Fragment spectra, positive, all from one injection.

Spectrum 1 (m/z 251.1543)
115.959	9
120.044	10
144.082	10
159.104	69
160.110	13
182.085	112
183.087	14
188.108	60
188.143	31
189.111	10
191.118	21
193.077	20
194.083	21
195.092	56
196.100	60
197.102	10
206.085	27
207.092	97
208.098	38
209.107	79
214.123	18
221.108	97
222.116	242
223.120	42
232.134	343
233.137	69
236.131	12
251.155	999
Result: Tentative composition C17H19N2+. It comes off at 13.0 min.
Peaks:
- 159.104 C11H13N+•
- 182.085 C12H10N2+•
- 193.077 C13H9N2+ loss of C4H10
- 195.092 C13H11N2+ loss of C4H8
- 196.100 C13H12N2+•
- 207.092 C14H11N2+ loss of C3H8
- 209.107 C14H13N2+ loss of C3H6
- 221.108 C15H13N2+ loss of C2H6
- 222.116 C15H14N2+•
- 251.155 precursor

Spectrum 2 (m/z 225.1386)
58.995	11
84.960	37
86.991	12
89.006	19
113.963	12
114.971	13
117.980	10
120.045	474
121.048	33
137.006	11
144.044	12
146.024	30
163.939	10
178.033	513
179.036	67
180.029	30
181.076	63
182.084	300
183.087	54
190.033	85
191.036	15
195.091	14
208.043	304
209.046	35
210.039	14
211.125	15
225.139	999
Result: Tentative composition C15H17N2+. A better scan would help confirm this. It comes off at 12.9 min.

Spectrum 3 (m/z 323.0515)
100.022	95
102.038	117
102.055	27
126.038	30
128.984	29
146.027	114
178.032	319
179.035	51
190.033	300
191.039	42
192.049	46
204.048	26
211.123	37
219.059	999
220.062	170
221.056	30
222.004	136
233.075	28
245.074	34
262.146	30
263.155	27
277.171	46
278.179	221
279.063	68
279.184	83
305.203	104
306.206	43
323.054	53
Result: Tentatively CN1C(C(=O)O)CSC1c1csc(-c2ccccc2O)n1 or a related isomer (C14H14N2O3S2, [M+H]+). Likely class: Carboxylic acids and derivatives. It comes off at 13.1 min.
Peaks:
- 100.022 C4H6NS+
- 102.038 C4H8NS+
- 146.027 C5H8NO2S+
- 178.032 C9H8NOS+
- 190.033 C10H8NOS+
- 192.049 C10H10NOS+
- 219.059 C11H11N2OS+
- 222.004 C10H8NOS2+
- 279.063 C13H15N2OS2+ loss of CO2
- 323.054 precursor
Chance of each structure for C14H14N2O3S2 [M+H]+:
- CN1C(C(=O)O)CSC1c1csc(-c2ccccc2O)n1 (0.40)
- none of these (0.60)

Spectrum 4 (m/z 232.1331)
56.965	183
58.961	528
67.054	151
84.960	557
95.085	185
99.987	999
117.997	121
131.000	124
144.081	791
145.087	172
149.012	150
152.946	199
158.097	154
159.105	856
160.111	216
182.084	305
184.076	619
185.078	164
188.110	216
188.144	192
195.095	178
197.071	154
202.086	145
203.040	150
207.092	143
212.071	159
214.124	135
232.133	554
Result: Precursor loses H2O to 214.124, CO2 to 188.144. By mass alone: 158.097 C11H12N+, 144.081 C10H10N+, 67.054 C5H7+. It comes off at 13.0 min.

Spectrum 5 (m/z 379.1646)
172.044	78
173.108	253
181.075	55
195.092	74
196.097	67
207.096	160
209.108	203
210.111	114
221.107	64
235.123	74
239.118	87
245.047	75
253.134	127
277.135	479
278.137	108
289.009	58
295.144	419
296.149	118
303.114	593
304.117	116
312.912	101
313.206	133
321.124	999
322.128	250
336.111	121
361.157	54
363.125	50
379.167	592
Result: By mass alone: 173.108 C11H13N2+. Ranked ion formulas (unconfirmed): C14H27N4O6S+ (score 0.09, explains 83%). It comes off at 12.2 min.

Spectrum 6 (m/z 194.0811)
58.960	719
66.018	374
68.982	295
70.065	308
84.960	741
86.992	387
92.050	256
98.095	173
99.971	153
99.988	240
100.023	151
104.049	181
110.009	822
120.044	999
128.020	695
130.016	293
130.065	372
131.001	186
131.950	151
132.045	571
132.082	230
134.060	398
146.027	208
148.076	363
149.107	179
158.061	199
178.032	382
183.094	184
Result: C10H12NO3+; most likely C10H11NO3 as [M+H]+. No structure assigned. Much of the strong signal is not assigned to this ion. It comes off at 12.6 min.

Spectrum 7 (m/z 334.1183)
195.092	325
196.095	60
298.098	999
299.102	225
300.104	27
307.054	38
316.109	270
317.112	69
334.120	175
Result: Tentative composition C19H16N3O3+. It comes off at 12.5 min.
Peaks:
- 195.092 C13H11N2+
- 298.098 C19H12N3O+ loss of 2 H2O
- 316.109 C19H14N3O2+ loss of H2O
- 334.120 precursor

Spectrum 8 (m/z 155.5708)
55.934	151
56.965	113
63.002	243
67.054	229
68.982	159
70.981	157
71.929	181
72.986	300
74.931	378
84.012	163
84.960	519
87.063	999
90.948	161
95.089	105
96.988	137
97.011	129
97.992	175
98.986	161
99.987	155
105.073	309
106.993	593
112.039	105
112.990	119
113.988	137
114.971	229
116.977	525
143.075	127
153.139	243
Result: Unknown. It comes off at 12.2 min.

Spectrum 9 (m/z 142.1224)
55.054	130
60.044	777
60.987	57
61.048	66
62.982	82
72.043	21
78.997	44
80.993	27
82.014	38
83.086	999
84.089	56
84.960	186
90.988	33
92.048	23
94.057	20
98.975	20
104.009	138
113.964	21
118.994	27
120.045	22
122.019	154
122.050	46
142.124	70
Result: C8H16NO+; most likely C8H15NO as [M+H]+. No structure assigned. It comes off at 12.8 min.
Peaks:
- 55.054 C4H7+ loss of C4H9NO
- 60.044 C2H6NO+ loss of C6H10
- 83.086 C6H11+ loss of C2H5NO
- 142.124 precursor
Chance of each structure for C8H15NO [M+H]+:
- N-Cyclohexylacetamide, CC(=O)NC1CCCCC1 (0.26)
- none of these (0.74)

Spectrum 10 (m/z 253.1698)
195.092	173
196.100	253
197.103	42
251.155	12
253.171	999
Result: C17H21N2+; most likely C17H20N2 as [M+H]+. No structure assigned. It comes off at 13.2 min.
Peaks:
- 195.092 C13H11N2+ loss of C4H10
- 196.100 C13H12N2+•
- 253.171 precursor
Chance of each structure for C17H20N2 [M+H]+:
- 5-butyl-10-methylphenazine, CCCCN1c2ccccc2N(C)c2ccccc21 (0.13)
- 1-methyl-3-pentyl-9H-pyrido[3,4-b]indole, CCCCCc1cc2c([nH]c3ccccc32)c(C)n1 (0.08)
- 1-methyl-4-pentyl-9H-pyrido[3,4-b]indole, CCCCCc1cnc(C)c2[nH]c3ccccc3c12 (0.05)
- none of these (0.74)

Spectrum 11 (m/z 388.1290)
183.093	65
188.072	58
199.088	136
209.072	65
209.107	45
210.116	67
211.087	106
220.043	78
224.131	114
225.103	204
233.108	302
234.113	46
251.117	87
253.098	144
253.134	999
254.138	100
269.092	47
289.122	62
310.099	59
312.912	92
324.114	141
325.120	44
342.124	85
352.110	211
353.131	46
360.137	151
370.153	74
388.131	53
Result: Probably not a sample metabolite as such: calcium adduct ion, CaC18H24N2O5+. It comes off at 12.3 min.

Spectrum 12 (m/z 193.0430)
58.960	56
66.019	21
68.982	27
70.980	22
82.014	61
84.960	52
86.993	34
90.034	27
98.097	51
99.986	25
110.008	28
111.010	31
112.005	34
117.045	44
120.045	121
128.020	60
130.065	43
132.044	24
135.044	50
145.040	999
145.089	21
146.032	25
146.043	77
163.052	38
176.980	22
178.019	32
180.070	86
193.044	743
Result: Tentative composition C9H9N2OS+. It comes off at 12.7 min.
Peaks:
- 117.045 C7H5N2+ loss of C2H4OS
- 120.045 C7H6NO+ loss of C2H3NS
- 130.065 C9H8N+ loss of HNOS
- 145.040 C8H5N2O+ loss of CH4S
- 193.044 precursor

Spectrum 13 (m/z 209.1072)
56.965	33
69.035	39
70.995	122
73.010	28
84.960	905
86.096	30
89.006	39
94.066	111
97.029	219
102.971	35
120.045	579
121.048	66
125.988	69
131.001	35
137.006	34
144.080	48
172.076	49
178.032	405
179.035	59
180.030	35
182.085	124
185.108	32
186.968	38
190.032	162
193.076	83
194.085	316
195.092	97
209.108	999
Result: By mass alone: 94.066 C6H8N+. It comes off at 12.6 min.

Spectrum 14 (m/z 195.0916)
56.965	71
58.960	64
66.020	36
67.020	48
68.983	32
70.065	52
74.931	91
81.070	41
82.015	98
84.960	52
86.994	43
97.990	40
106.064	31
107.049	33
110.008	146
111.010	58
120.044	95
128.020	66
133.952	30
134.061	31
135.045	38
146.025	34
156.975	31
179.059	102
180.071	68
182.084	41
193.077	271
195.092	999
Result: Tentative composition C13H11N2+. It comes off at 12.3 min.

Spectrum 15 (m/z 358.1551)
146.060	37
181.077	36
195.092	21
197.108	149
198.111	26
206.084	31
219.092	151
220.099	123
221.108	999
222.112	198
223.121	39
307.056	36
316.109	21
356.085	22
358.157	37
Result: Ranked ion formulas (unconfirmed): C19H21FN3O3+ (score 0.75, explains 80%); C22H20N3O2+ (score 0.19, explains 73%). The first would be C19H20FN3O3 as [M+H]+. It comes off at 13.0 min.

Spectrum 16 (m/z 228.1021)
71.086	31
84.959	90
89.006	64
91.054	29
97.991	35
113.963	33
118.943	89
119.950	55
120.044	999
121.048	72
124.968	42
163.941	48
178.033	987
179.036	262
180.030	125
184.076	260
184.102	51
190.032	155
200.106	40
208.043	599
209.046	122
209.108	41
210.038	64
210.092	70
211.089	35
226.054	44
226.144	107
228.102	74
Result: Tentative composition C14H14NO2+. Much of the strong signal is not assigned to this ion. It comes off at 13.0 min.

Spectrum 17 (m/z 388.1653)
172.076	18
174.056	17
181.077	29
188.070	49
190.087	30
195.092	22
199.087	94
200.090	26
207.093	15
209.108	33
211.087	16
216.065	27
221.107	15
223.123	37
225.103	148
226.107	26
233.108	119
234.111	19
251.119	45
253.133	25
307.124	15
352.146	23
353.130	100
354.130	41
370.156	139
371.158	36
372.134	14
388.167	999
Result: Precursor loses H2O to 370.156, H2O + NH3 to 353.130, 2 H2O to 352.146. Ranked ion formulas (unconfirmed): C23H22N3O3+ (score 0.64, explains 77%). The first would be C23H21N3O3 as [M+H]+. If C23H22N3O3+: main product ions: 372.134 C22H18N3O3+, 370.156 C23H20N3O2+, 353.130 C23H17N2O2+, 352.146 C23H18N3O+, 307.124 C22H15N2+, 253.133 C16H17N2O+, 251.119 C16H15N2O+, 233.108 C16H13N2+, 225.103 C14H13N2O+, 223.123 C15H15N2+, 221.107 C15H13N2+, 211.087 C13H11N2O+, 209.108 C14H13N2+, 199.087 C12H11N2O+, 195.092 C13H11N2+, 190.087 C11H12NO2+, 188.070 C11H10NO2+, 181.077 C12H9N2+, 174.056 C10H8NO2+, 172.076 C11H10NO+. It comes off at 12.8 min.

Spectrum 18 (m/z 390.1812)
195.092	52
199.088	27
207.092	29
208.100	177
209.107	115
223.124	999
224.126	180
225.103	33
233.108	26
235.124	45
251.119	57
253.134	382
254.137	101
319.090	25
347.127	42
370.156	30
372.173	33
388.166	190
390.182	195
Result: Tentative composition C23H24N3O3+. It comes off at 12.9 min.
Peaks:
- 195.092 C13H11N2+
- 208.100 C14H12N2+•
- 209.107 C14H13N2+
- 223.124 C15H15N2+
- 235.124 C16H15N2+
- 251.119 C16H15N2O+
- 253.134 C16H17N2O+
- 390.182 precursor

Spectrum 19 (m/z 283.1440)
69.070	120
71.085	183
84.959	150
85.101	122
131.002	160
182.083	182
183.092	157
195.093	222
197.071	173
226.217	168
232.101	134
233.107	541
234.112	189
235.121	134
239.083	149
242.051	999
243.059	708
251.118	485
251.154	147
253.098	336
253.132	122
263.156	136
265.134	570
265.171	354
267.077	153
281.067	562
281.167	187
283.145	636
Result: Tentative composition C17H19N2O2+. It comes off at 12.6 min.

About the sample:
Organism or sample type: Pseudomonas protegens
Instrument: maXis
Preparation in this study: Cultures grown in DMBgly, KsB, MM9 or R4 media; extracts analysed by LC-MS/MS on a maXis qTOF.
Medium: DMBgly
Strain: Pf5
Dataset: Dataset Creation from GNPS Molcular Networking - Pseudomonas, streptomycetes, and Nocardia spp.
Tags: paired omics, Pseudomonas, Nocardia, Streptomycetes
